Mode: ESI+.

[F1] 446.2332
strong (>30%): 70.066 [C4H8N+] 86.097 [C5H12N+] 72.081 [C4H10N+]
medium (5-30%): 110.072 [C5H8N3+] 129.103 [C6H13N2O+] 84.081 [C5H10N+] 169.134 [C9H17N2O+] 84.045 [C4H6NO+] 141.103 [C7H13N2O+] 120.081 [C8H10N+] 88.040 [C3H6NO2+] 331.170 [C15H27N2O4S+] 102.055 [C4H8NO2+] 197.129 [C10H17N2O2+]
Interpretation: Best ion formula, uncertain: C20H36N3O6S+. Another ion of the same compound would help confirm this. Estimated probability 0.54. Retention time: 149 s.

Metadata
Organism or sample type: Mus musculus
Instrument: Q Exactive
Study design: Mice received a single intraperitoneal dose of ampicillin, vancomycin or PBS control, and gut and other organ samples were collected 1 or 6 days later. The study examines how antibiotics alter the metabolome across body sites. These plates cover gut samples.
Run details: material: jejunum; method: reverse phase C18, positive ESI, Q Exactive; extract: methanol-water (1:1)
Dataset: ABX 3D Mouse Plates 1-16
